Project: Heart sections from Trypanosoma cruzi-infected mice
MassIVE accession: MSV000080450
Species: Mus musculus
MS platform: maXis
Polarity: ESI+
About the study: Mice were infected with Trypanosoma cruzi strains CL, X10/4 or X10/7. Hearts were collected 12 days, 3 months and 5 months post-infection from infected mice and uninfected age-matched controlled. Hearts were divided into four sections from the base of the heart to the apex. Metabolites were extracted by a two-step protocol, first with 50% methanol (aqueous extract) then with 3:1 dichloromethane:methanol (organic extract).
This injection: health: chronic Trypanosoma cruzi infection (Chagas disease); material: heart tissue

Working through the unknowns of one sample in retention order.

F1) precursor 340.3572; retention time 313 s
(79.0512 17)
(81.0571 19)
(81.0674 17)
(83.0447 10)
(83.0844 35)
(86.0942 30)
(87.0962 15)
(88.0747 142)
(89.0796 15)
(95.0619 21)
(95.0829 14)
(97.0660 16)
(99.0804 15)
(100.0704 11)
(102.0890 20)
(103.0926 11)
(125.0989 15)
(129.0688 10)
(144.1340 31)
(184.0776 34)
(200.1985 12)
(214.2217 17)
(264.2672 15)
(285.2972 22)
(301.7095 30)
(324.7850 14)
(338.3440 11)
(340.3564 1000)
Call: Composition C22H46NO+; not identified further. A better scan would help confirm this.

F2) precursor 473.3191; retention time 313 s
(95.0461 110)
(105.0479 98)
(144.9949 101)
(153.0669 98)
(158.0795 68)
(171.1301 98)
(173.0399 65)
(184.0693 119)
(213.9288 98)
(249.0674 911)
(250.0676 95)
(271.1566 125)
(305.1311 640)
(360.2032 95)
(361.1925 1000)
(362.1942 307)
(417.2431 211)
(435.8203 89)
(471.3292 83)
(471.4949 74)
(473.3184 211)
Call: Ion formula probably C29H46O3P+. A better scan would help confirm this.

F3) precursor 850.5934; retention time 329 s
(86.0957 260) C5H12N+
(124.9989 170)
(184.0719 1000)
(185.0761 59)
Call: Ion C48H85NO9P+, likely [M+H]+ of C48H84NO9P; structure open. (p = 0.89)

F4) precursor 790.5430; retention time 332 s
(79.0538 50) C6H7+
(86.0957 215) C5H12N+
(91.0527 55) C7H7+
(124.9996 157)
(184.0728 1000)
(185.0741 74)
(649.5195 107) C43H69O4+ (C2H8NO4P lost)
Call: Ion formula probably C45H77NO8P+. Class: Glycerophospholipids. (p = 0.86)

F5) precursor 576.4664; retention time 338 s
(77.0046 140) C2H5OS+
(85.1005 128) C6H13+
(86.0954 52)
(104.9994 1000) C3H5O2S+
(106.9941 45)
(124.9987 52)
(184.0728 147)
(345.2068 70)
(531.4053 337) C30H59O5S+ (C2H7N lost)
(532.4163 53)
Call: Ion formula probably C32H66NO5S+. (p = 0.58).
Chance of each structure for C32H62O5S [M+NH4]+: CCCCCCCCCCCCCCOC(=O)CCS(=O)CCC(=O)OCCCCCCCCCCCC (in silico) 0.10 | something else 0.90

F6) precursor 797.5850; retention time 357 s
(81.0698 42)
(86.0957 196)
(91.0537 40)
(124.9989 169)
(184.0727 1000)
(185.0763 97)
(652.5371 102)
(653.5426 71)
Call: Ion formula probably C45H83NO8P+.

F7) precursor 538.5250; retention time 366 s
(79.0534 46) C6H7+
(82.0640 214) C5H8N+
(83.0657 48)
(85.0297 40)
(86.0973 62) C5H12N+
(91.0545 40) C7H7+
(96.0813 71) C6H10N+
(107.0836 40) C8H11+
(133.1013 40) C10H13+
(252.2633 104)
(256.2733 112)
(264.2682 1000) C18H34N+
(265.2370 42)
(265.2726 211)
(282.2800 47) C18H36NO+
(502.4939 57) C34H64NO+ (2 H2O lost)
(520.5211 43)
(521.5266 40)
Call: Probably Cer 34:1;O2, C34H67NO3, as [M+H]+. (p = 0.71)

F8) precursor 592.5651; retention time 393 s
(79.0531 59) C6H7+
(81.0685 62) C6H9+
(82.0650 198) C5H8N+
(95.0835 74) C7H11+
(96.0783 63)
(184.0716 135)
(250.2529 85) C17H32N+
(262.2520 1000) C18H32N+
(263.2551 228)
(280.2632 162) C18H34NO+
(574.5536 68) C38H72NO2+ (H2O lost)
(575.5581 51)
Call: Tentatively the lipid Cer 38:2;O2 (C38H73NO3, [M+H]+). (p = 0.59)

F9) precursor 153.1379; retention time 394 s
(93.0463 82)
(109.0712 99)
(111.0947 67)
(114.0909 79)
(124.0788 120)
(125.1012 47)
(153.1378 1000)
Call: Ion formula probably C9H17N2+. A better scan would help confirm this.

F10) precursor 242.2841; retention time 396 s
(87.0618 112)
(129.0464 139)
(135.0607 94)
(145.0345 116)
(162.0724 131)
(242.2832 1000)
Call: Ion formula probably C16H36N+.

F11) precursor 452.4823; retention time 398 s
(75.9678 23)
(86.0645 39)
(86.0971 25) C5H12N+
(88.0820 22)
(95.0810 19)
(100.0755 13) C5H10NO+
(102.0907 44) C5H12NO+
(109.1029 25)
(111.1176 23) C8H15+
(116.1058 17) C6H14NO+
(121.8624 17)
(124.9949 22)
(156.1727 19) C10H22N+
(161.0119 20)
(198.1399 22)
(200.1984 151) C12H26NO+
(214.2522 15) C14H32N+
(228.0392 12)
(228.2312 61) C14H30NO+
(229.2258 23)
(241.2237 25)
(256.2626 67) C16H34NO+ (C14H28 lost)
(269.2627 22)
(359.2375 22)
(364.1148 26)
(366.3864 17)
(448.8739 11)
(452.4822 1000) precursor
Call: Ion formula probably C30H62NO+. (p = 0.64).
Chance of each structure for C30H61NO [M+H]+: N-octadecyldodecanamide, CCCCCCCCCCCCCCCCCCNC(=O)CCCCCCCCCCC 0.21 | N-tetradecylhexadecanamide, CCCCCCCCCCCCCCCC(=O)NCCCCCCCCCCCCCC 0.20 | 2-decyl-3-methylnonadecanamide, CCCCCCCCCCCCCCCCC(C)C(CCCCCCCCCC)C(N)=O 0.05 | something else 0.54

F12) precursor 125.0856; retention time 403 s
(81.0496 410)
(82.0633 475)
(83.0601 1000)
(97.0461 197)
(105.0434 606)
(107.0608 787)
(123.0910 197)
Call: Formula: undetermined. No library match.

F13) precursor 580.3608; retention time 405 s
(80.0478 68) C5H6N+
(82.0632 92) C5H8N+
(86.0964 419) C5H12N+
(95.0817 50)
(96.0770 57)
(124.9994 409)
(126.0041 48)
(135.1152 61) C10H15+
(143.0098 46) C2H8O5P+
(184.0722 1000)
(185.0819 62)
(250.2543 424)
(251.2563 52)
(264.2693 397) C18H34N+
(265.2724 115)
(282.2794 62) C18H36NO+
(283.2852 42)
(312.3285 50)
(341.3021 58) C21H41O3+
(544.5433 53)
(562.5557 76)
(580.3683 131)
Call: Probably PC 20:1;O, C28H54NO9P, as [M+H]+. (p = 0.78)

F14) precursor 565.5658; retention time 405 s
(184.0731 62)
(264.2654 45) C18H34N+
(281.2913 81) C18H37N2+
(282.2786 1000) C18H36NO+
(283.2795 136)
(299.3036 48) C18H39N2O+
(309.3237 76) C20H41N2+
(310.3086 821) C20H40NO+
(311.3131 144)
(565.5648 100) precursor
Call: [M+H]+ of C36H72N2O2; probably N-[2-(hexadecanoylamino)ethyl]octadecanamide, CCCCCCCCCCCCCCCCCC(=O)NCCNC(=O)CCCCCCCCCCCCCCC or a near isomer. (p = 0.72).
Chance of each structure for C36H72N2O2 [M+H]+: N-[2-(hexadecanoylamino)ethyl]octadecanamide, CCCCCCCCCCCCCCCCCC(=O)NCCNC(=O)CCCCCCCCCCCCCCC 0.72 | something else 0.28

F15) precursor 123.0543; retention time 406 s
(78.0305 91)
(80.0477 470) C5H6N+ (HNCO lost)
(80.0895 26)
(83.0585 451)
(84.0645 84)
(95.0605 64) C5H7N2+ (CO lost)
(96.0435 222) C5H6NO+ (HCN lost)
(106.0651 55)
(107.0578 53)
(108.0563 84)
(123.0538 1000) precursor
Call: [M+H]+ of C6H6N2O, probably Nicotinamide, NC(=O)c1cccnc1. Class: Pyridines and derivatives. (p = 0.85).
Chance of each structure for C6H6N2O [M+H]+: Nicotinamide, NC(=O)c1cccnc1 0.85 | Isonicotinamide, NC(=O)c1ccncc1 0.06 | something else 0.09

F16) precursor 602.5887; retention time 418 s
(79.0538 103) C6H7+
(81.0564 59)
(81.0699 73) C6H9+
(82.0657 142) C5H8N+
(85.0267 45) C4H5O2+
(86.0961 44) C5H12N+
(93.0690 42) C7H9+
(96.0820 89)
(106.0608 59)
(107.0838 92) C8H11+
(108.0798 63) C7H10N+
(124.9996 107)
(184.0729 211)
(250.2541 92)
(262.2534 1000) C18H32N+
(263.2572 193)
(264.2700 59)
(264.8935 53)
(280.1964 50)
(280.2592 137)
(281.2682 42)
(584.5764 41) C40H74NO+ (H2O lost)
(599.6080 41)
(602.5961 86)
Call: Ion C40H76NO2+, likely [M+H-H2O]+ of C40H77NO3; structure open. (p = 0.86)

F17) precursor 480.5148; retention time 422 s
(85.0620 14)
(85.0985 17)
(88.0754 86) C4H10NO+
(91.0535 15)
(97.0591 14)
(97.0979 12)
(100.0753 16) C5H10NO+
(102.0888 14)
(111.0798 23) C7H11O+
(116.1067 19) C6H14NO+
(125.0935 12)
(125.1113 12)
(126.1012 14)
(130.1227 26) C7H16NO+
(147.1128 17)
(171.9372 12)
(189.1628 12)
(228.2314 122) C14H30NO+
(254.2536 13)
(256.2639 120) C16H34NO+
(257.2704 33)
(284.2945 43) C18H38NO+ (C14H28 lost)
(299.3156 11)
(310.3203 14)
(340.1034 19)
(476.0640 12)
(478.5104 57)
(480.5125 1000) precursor
Call: Ion formula probably C32H66NO+. (p = 0.58).
Chance of each structure for C32H65NO [M+H]+: N-hexadecylhexadecanamide, CCCCCCCCCCCCCCCCNC(=O)CCCCCCCCCCCCCCC 0.30 | N-octadecyltetradecanamide, CCCCCCCCCCCCCCCCCCNC(=O)CCCCCCCCCCCCC 0.13 | something else 0.57

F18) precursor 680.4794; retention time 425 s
(91.0532 44) C7H7+
(147.1163 110) C11H15+
(184.0737 55)
(251.0468 276)
(307.1082 113)
(327.0778 858)
(328.0817 198)
(383.1404 650) C22H24O4P+
(384.1462 129)
(439.2034 971) C26H32O4P+
(440.2064 268)
(441.2105 42)
(495.2661 1000) C30H40O4P+ (C12H27N lost)
(496.2710 285)
(497.2758 65)
(551.3275 499) C34H48O4P+ (C8H19N lost)
(552.3351 193)
(553.3361 44)
(607.3900 450) C38H56O4P+ (C4H11N lost)
(608.3966 204)
(663.4553 426) C42H64O4P+ (NH3 lost)
(664.4575 170)
Call: [M+NH4]+ of C42H63O4P, probably Tris(2,4-di-tert-butylphenyl)phosphate, CC(C)(C)c1ccc(OP(=O)(Oc2ccc(C(C)(C)C)cc2C(C)(C)C)Oc2ccc(C(C)(C)C)cc2C(C)(C)C)c(C(C)(C)C)c1. Class: Organic phosphoric acids and derivatives. (p = 0.71).
Chance of each structure for C42H63O4P [M+NH4]+: Tris(2,4-di-tert-butylphenyl)phosphate, CC(C)(C)c1ccc(OP(=O)(Oc2ccc(C(C)(C)C)cc2C(C)(C)C)Oc2ccc(C(C)(C)C)cc2C(C)(C)C)c(C(C)(C)C)c1 0.71 | something else 0.29

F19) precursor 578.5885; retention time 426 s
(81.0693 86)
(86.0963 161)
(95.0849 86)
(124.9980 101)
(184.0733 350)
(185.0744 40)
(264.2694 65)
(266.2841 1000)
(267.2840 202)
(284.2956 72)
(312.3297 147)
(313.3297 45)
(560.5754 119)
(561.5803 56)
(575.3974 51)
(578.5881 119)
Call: Losses from the precursor: H2O to 560.5754. Tentative formulas, best first: C38H76NO2+ (score 0.89, explains 65%). Under C38H76NO2+: fragments: 560.5754 C38H74NO+, 284.2956 C18H38NO+, 266.2841 C18H36N+, 264.2694 C18H34N+, 95.0849 C7H11+, 86.0963 C5H12N+, 81.0693 C6H9+. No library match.
